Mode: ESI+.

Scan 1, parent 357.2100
81.0706 (11%) <C6H9+>
83.0862 (6%) <C6H11+>
87.0450 (24%) <C4H7O2+>
89.0597 (100%) <C4H9O2+>
90.9773 (12%)
95.0864 (9%) <C7H11+>
97.1021 (10%) <C7H13+>
103.0400 (64%) <C4H7O3+>
109.1017 (9%) <C8H13+>
123.1180 (10%)
133.0859 (72%) <C6H13O3+>
134.0900 (7%)
143.0959 (7%)
177.1136 (13%)
220.9372 (11%)
327.2035 (10%)
341.1869 (21%)
341.3092 (9%)
What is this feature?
Likely formula C15H32O9 ([M+H]+, ion C15H33O9+). A better scan would help confirm this. Retention time: 156 s.
Chance of each structure for C15H32O9 [M+H]+: 1,3-bis[2-[2-(2-hydroxyethoxy)ethoxy]ethoxy]propan-2-ol, OCCOCCOCCOCC(O)COCCOCCOCCO: 0.07 | OCCOCCOCCOCCOCC(O)COCCOCCO (in silico): 0.04 | none of these: 0.89

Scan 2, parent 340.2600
80.9486 (4%)
81.0705 (4%)
83.0862 (2%)
89.0604 (3%)
95.0860 (3%)
96.0809 (21%) <C6H10N+>
97.1022 (2%)
113.1074 (12%) <C6H13N2+>
114.0913 (21%) <C6H12NO+>
133.0876 (2%)
209.1650 (49%) <C12H21N2O+>
210.1714 (10%)
226.1938 (5%)
227.1756 (22%) <C12H23N2O2+>
298.2758 (6%)
322.2487 (100%) <C18H32N3O2+ (H2O lost)>
323.2515 (26%)
340.2585 (93%) <precursor>
Best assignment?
Likely O=C1CCCCCNC(=O)CCCCCNC(=O)CCCCCN1 (C18H33N3O3, [M+H]+). Retention time: 164 s.
Chance of each structure for C18H33N3O3 [M+H]+: O=C1CCCCCNC(=O)CCCCCNC(=O)CCCCCN1: 0.74 | none of these: 0.26

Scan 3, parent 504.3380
84.0815 (3%)
87.0442 (9%) <C4H7O2+>
89.0598 (100%) <C4H9O2+>
90.0637 (4%)
102.0920 (2%)
107.0714 (2%)
131.0717 (4%)
133.0859 (82%) <C6H13O3+>
134.0893 (8%)
177.1122 (30%) <C8H17O4+>
202.1097 (2%)
221.1405 (2%)
371.2330 (2%)
447.3540 (2%)
459.2798 (25%) <C20H43O11+ (C2H7N lost)>
460.2929 (5%)
489.2997 (2%)
504.3375 (15%) <precursor>
Annotation?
[M+NH4]+ of C22H46O11; best candidate, uncertain: CCOCCOCCOCCOCCOCCOCCOCCOCCOCCOCCO. Likely class: Organooxygen compounds. Retention time: 173 s.
Chance of each structure for C22H46O11 [M+NH4]+: CCOCCOCCOCCOCCOCCOCCOCCOCCOCCOCCO: 0.63 | OCCOCCOCCOCCOCCCCOCCOCCOCCOCCOCCO: 0.03 | none of these: 0.34

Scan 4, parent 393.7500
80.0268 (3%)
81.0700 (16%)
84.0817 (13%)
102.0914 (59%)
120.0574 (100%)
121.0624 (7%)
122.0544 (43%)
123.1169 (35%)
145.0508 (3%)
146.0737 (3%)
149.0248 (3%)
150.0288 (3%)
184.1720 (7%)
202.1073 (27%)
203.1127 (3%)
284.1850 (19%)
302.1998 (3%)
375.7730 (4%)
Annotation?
Small ions: 84.0817 C5H10N+, 81.0700 C6H9+. Retention time: 181 s.

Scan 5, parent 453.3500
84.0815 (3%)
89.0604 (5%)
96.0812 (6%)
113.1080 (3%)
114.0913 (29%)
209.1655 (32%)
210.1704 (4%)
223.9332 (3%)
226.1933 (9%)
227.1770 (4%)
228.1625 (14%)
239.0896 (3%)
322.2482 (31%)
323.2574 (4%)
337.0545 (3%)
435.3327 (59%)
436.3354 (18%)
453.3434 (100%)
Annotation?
Small ions: 113.1080 C6H13N2+, 96.0812 C6H10N+, 89.0604 C4H9O2+, 84.0815 C5H10N+. Retention time: 181 s.

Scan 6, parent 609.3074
87.0449 (1%) <C4H7O2+>
89.0597 (11%) <C4H9O2+>
90.0637 (1%)
115.0560 (2%)
131.0707 (1%) <C6H11O3+>
133.0858 (8%) <C6H13O3+>
159.0846 (2%)
177.1147 (2%)
609.3092 (100%) <precursor>
Which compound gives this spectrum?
Likely formula C26H50O14 ([M+Na]+, ion C26H50NaO14+). Another ion of the same compound would help confirm this. Retention time: 182 s.

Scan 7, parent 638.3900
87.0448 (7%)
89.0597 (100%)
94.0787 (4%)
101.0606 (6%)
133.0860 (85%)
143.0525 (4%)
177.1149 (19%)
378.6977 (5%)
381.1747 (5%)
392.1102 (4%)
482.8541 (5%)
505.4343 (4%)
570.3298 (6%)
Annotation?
Small ions: 101.0606 C5H9O2+, 89.0597 C4H9O2+, 87.0448 C4H7O2+. Possible markers: 89.0597 (polyethylene glycol unit). Tentative formulas, best first: C34H56NO10+ (77% of fragment height). Retention time: 183 s.

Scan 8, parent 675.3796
83.0498 (5%) <C5H7O+>
87.0441 (36%) <C4H7O2+>
89.0597 (100%) <C4H9O2+>
90.0635 (4%)
95.0497 (3%)
99.0439 (22%) <C5H7O2+>
107.0711 (3%)
111.0440 (20%) <C6H7O2+>
125.0603 (7%) <C7H9O2+>
131.0715 (4%)
133.0859 (67%) <C6H13O3+>
134.0900 (3%)
137.0611 (3%)
155.0704 (19%) <C8H11O3+>
173.0831 (5%)
177.1149 (10%)
447.3503 (7%)
629.3200 (3%)
What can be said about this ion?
Likely formula C30H58O16 ([M+H]+, ion C30H59O16+). Retention time: 190 s.
Chance of each structure for C30H58O16 [M+H]+: OCCOCCOCCOCCOCCOCCOC1COC2C(OCCOCCOCCOCCOCCOCCO)COC12 (in silico): 0.07 | OCCOCCOCCOCCOCCOCCOCCOC1COC2C(OCCOCCOCCOCCOCCO)COC12 (in silico): 0.04 | none of these: 0.89

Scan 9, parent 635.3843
87.0441 (15%) <C4H7O2+>
89.0597 (100%) <C4H9O2+ (piece *CCOCCO)>
90.0630 (5%)
102.0921 (1%)
107.0714 (3%)
117.0924 (2%)
131.0704 (4%)
133.0859 (63%) <C6H13O3+ (piece *CCOCCOCCO)>
134.0907 (4%)
175.0967 (3%)
177.1121 (15%) <C8H17O4+ (piece *CCOCCOCCOCCO)>
202.1102 (1%)
447.3474 (3%)
448.3580 (2%)
Which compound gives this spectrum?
Likely HO-PEG14-OH, OCCOCCOCCOCCOCCOCCOCCOCCOCCOCCOCCOCCOCCOCCO (C28H58O15, [M+H]+). Retention time: 191 s.
Chance of each structure for C28H58O15 [M+H]+: HO-PEG14-OH, OCCOCCOCCOCCOCCOCCOCCOCCOCCOCCOCCOCCOCCOCCO: 0.83 | none of these: 0.17

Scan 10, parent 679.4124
87.0441 (16%) <C4H7O2+>
89.0597 (100%) <C4H9O2+ (piece *CCOCCO)>
90.0639 (4%)
107.0715 (4%)
131.0706 (6%) <C6H11O3+>
133.0859 (63%) <C6H13O3+ (piece *CCOCCOCCO)>
134.0893 (5%)
175.0991 (3%)
177.1122 (17%) <C8H17O4+ (piece *CCOCCOCCOCCO)>
447.3560 (4%)
What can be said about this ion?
Likely HO-PEG15-OH, OCCOCCOCCOCCOCCOCCOCCOCCOCCOCCOCCOCCOCCOCCOCCO (C30H62O16, [M+H]+). Retention time: 194 s.
Chance of each structure for C30H62O16 [M+H]+: HO-PEG15-OH, OCCOCCOCCOCCOCCOCCOCCOCCOCCOCCOCCOCCOCCOCCOCCO: 0.86 | none of these: 0.14

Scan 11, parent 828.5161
87.0441 (25%) <C4H7O2+>
89.0598 (100%) <C4H9O2+ (piece *CCOCCO)>
90.0640 (3%)
107.0712 (2%)
113.0605 (1%)
117.0921 (2%)
131.0702 (6%) <C6H11O3+>
133.0859 (64%) <C6H13O3+ (piece *CCOCCOCCO)>
134.0892 (4%)
175.0988 (3%)
177.1121 (17%) <C8H17O4+ (piece *CCOCCOCCOCCO)>
178.1177 (2%)
221.1415 (2%)
447.3558 (2%)
811.5000 (2%)
828.5279 (2%)
Best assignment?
Likely OCCOCCOCCOCCOCCOCCOCCOCCOCCOCCOCCOCCOCCOCCOCCOCCOCCOCCO (C36H74O19, [M+NH4]+). Retention time: 202 s.
Chance of each structure for C36H74O19 [M+NH4]+: OCCOCCOCCOCCOCCOCCOCCOCCOCCOCCOCCOCCOCCOCCOCCOCCOCCOCCO: 0.70 | none of these: 0.30

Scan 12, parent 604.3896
80.0554 (3%)
85.0649 (17%) <C5H9O+>
87.0442 (47%) <C4H7O2+>
88.0483 (2%)
89.0598 (100%) <C4H9O2+>
90.0632 (6%)
107.0715 (2%)
117.0923 (8%)
129.0910 (23%) <C7H13O2+>
130.0958 (2%)
131.0703 (6%) <C6H11O3+>
133.0859 (62%) <C6H13O3+>
134.0895 (5%)
173.1173 (13%) <C9H17O3+>
175.0992 (3%)
177.1121 (16%) <C8H17O4+>
447.3469 (6%)
587.3765 (4%)
What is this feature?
[M+NH4]+ of C27H54O13; best candidate, uncertain: C=CCOCCOCCOCCOCCOCCOCCOCCOCCOCCOCCOCCOCCO. Retention time: 217 s.
Chance of each structure for C27H54O13 [M+NH4]+: C=CCOCCOCCOCCOCCOCCOCCOCCOCCOCCOCCOCCOCCO: 0.56 | none of these: 0.44

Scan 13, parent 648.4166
85.0649 (20%) <C5H9O+>
87.0441 (51%) <C4H7O2+>
88.0483 (2%)
89.0598 (100%) <C4H9O2+>
90.0640 (4%)
107.0708 (1%)
117.0909 (7%) <C6H13O2+>
129.0910 (24%) <C7H13O2+>
130.0956 (1%)
131.0704 (6%) <C6H11O3+>
133.0859 (58%) <C6H13O3+>
134.0895 (5%)
173.1172 (13%) <C9H17O3+>
175.0991 (3%)
177.1121 (17%) <C8H17O4+>
221.1404 (1%)
447.3465 (4%)
631.4019 (3%)
Best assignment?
[M+NH4]+ of C29H58O14; best candidate, uncertain: C=CCOCCOCCOCCOCCOCCOCCOCCOCCOCCOCCOCCOCCOCCO. Retention time: 219 s.
Chance of each structure for C29H58O14 [M+NH4]+: C=CCOCCOCCOCCOCCOCCOCCOCCOCCOCCOCCOCCOCCOCCO: 0.50 | C=C(C)OCCOCCOCCOCCOCCOCCOCCOCCOCCOCCOCCOCCOCCO (in silico): 0.03 | none of these: 0.47

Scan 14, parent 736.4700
84.0814 (3%)
85.0657 (16%) <C5H9O+>
87.0441 (50%) <C4H7O2+>
89.0597 (100%) <C4H9O2+>
90.0636 (3%)
117.0920 (5%) <C6H13O2+>
129.0913 (19%) <C7H13O2+>
133.0859 (60%) <C6H13O3+>
134.0903 (3%)
144.8502 (3%)
173.1192 (5%)
177.1121 (18%) <C8H17O4+>
326.7021 (2%)
565.8477 (2%)
What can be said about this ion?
Ion formula probably C33H70NO16+. Retention time: 226 s.
Chance of each structure for C33H66O16 [M+NH4]+: C=CCOCCOCCOCCOCCOCCOCCOCCOCCOCCOCCOCCOCCOCCOCCOCCO: 0.27 | C=C(C)OCCOCCOCCOCCOCCOCCOCCOCCOCCOCCOCCOCCOCCOCCOCCO (in silico): 0.03 | none of these: 0.70

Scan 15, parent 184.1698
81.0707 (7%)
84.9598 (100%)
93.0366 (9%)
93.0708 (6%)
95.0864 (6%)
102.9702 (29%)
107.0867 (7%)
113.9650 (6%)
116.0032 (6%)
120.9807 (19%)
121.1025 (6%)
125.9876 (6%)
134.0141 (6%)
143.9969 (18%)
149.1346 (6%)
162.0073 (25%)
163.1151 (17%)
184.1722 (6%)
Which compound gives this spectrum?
Ion formula probably C11H22NO+. The call may need more than this one scan. Much of the strong signal is not assigned to this ion. Retention time: 237 s.

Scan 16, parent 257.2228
81.0700 (8%) <C6H9+>
83.0856 (5%) <C6H11+>
93.0698 (3%)
95.0855 (12%) <C7H11+>
97.1012 (5%) <C7H13+>
107.0858 (4%)
109.1011 (5%) <C8H13+>
121.1012 (6%)
138.1294 (4%)
177.1637 (9%) <C13H21+ (CH8N2O2 lost)>
194.1903 (19%) <C13H24N+ (CH5NO2 lost)>
195.1769 (4%)
204.1779 (3%)
212.2044 (3%)
240.1621 (3%)
240.1957 (100%) <C14H26NO2+ (NH3 lost)>
241.1992 (19%)
257.2225 (10%) <precursor>
Best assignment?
Likely formula C14H28N2O2 ([M+H]+, ion C14H29N2O2+). Likely class: Fatty Acyls. Retention time: 244 s.
Chance of each structure: tetradecanediamide, NC(=O)CCCCCCCCCCCCC(N)=O as [M+H]+: 0.44 | 13-cyanotridecanoic acid, N#CCCCCCCCCCCCCC(=O)O as [M+NH4]+: 0.07 | none of these: 0.49

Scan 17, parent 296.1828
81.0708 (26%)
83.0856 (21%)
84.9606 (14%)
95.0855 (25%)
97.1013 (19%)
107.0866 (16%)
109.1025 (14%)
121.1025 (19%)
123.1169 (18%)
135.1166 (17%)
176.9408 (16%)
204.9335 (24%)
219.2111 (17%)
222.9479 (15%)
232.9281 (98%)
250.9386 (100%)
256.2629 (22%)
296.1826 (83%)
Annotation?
Small ions: 97.1013 C7H13+, 95.0855 C7H11+, 83.0856 C6H11+, 81.0708 C6H9+. Retention time: 245 s.

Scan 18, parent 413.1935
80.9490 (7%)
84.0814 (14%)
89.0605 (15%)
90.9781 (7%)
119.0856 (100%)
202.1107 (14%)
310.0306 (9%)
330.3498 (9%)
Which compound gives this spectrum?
Small ions: 119.0856 C9H11+, 89.0605 C4H9O2+, 84.0814 C5H10N+. Retention time: 248 s.

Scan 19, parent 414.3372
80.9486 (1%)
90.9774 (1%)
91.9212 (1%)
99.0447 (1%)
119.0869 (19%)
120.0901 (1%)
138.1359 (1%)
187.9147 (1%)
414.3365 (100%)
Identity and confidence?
The ion is C27H44NO2+. Retention time: 252 s.

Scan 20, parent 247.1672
81.0706 (7%) <C6H9+>
83.0863 (3%)
88.0765 (2%)
95.0860 (4%)
106.0873 (3%)
107.0865 (3%)
121.1023 (2%)
124.0870 (100%) <C6H10N3+>
125.0910 (6%)
133.1013 (3%)
148.0885 (3%)
165.1561 (2%)
180.1759 (2%)
182.1831 (3%)
226.1838 (8%)
228.1864 (24%)
228.2355 (2%)
247.1703 (3%)
Which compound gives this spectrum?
Ion formula probably C12H19N6+. The call may need more than this one scan. Retention time: 257 s.

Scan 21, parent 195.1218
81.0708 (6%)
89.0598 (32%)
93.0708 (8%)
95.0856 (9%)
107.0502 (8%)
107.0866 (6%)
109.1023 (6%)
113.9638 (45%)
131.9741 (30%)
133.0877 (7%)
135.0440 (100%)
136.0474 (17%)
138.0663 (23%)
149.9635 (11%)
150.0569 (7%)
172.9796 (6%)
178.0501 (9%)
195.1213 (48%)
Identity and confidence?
Ion formula probably C11H16NO2+. What was isolated is the M+1 isotope of that ion. Retention time: 266 s.

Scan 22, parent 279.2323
81.0700 (65%) <C6H9+>
83.0856 (61%) <C6H11+>
93.0708 (27%) <C7H9+>
95.0855 (72%) <C7H11+>
97.1012 (40%) <C7H13+>
107.0855 (44%) <C8H11+>
109.1012 (45%) <C8H13+>
111.1181 (25%)
121.1026 (33%)
123.1182 (21%)
133.1026 (20%)
135.1170 (37%)
149.1345 (28%)
161.1347 (20%)
163.1505 (19%)
172.1179 (23%)
204.0876 (100%)
245.2299 (21%)
Identity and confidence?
The ion is C18H31O2+. Retention time: 266 s.
Chance of each structure: 12-hydroxyoctadec-9-eneperoxoic acid, CCCCCCC(O)CC=CCCCCCCCC(=O)OO as [M+H-2H2O]+: 0.06 | octadeca-9,12-dieneperoxoic acid, CCCCCC=CCC=CCCCCCCCC(=O)OO as [M+H-H2O]+: 0.04 | none of these: 0.90

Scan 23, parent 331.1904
81.0700 (10%) <C6H9+>
85.1020 (5%) <C6H13+>
95.0855 (11%) <C7H11+>
109.1012 (7%) <C8H13+>
123.1182 (6%)
145.0666 (5%)
171.0811 (6%) <C12H11O+>
203.1065 (100%) <C13H15O2+>
204.1100 (18%)
214.1450 (6%)
215.1102 (6%)
227.1429 (6%) <C16H19O+>
267.1772 (4%)
285.1838 (8%) <C19H25O2+ (CH2O2 lost)>
312.2535 (8%)
313.1849 (5%)
313.2764 (5%)
331.1900 (87%) <precursor>
Annotation?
[M+H]+ of C20H26O4; best candidate, uncertain: 15-Hydroxy-7-oxodehydroabietic acid, CC(C)(O)c1ccc2c(c1)C(=O)CC1C(C)(C(=O)O)CCCC21C. Likely class: Prenol lipids. Retention time: 270 s.
Chance of each structure for C20H26O4 [M+H]+: 15-Hydroxy-7-oxodehydroabietic acid, CC(C)(O)c1ccc2c(c1)C(=O)CC1C(C)(C(=O)O)CCCC21C: 0.59 | none of these: 0.41

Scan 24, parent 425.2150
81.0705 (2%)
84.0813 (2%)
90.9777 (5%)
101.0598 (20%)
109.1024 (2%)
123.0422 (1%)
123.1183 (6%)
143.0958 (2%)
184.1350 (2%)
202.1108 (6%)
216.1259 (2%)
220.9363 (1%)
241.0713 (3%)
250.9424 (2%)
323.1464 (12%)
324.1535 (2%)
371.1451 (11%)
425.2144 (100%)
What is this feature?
Small ions: 84.0813 C5H10N+, 81.0705 C6H9+. Retention time: 271 s.

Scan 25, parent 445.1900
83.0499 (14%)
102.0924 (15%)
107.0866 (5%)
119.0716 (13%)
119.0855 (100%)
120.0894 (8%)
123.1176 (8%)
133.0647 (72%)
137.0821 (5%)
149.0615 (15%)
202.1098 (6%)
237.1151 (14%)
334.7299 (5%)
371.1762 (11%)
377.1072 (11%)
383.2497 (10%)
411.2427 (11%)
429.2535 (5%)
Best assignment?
Small ions: 119.0855 C9H11+, 102.0924 C5H12NO+, 83.0499 C5H7O+. Tentative formulas, best first: C22H29N4O4S+ (72% of fragment height). Retention time: 272 s.

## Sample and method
Organisms in the study include: Homo sapiens, Propionibacterium acnes
MS platform: Q Exactive
Preparation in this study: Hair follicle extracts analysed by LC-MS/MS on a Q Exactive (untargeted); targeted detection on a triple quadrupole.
Study: hair follicles propimycin detection
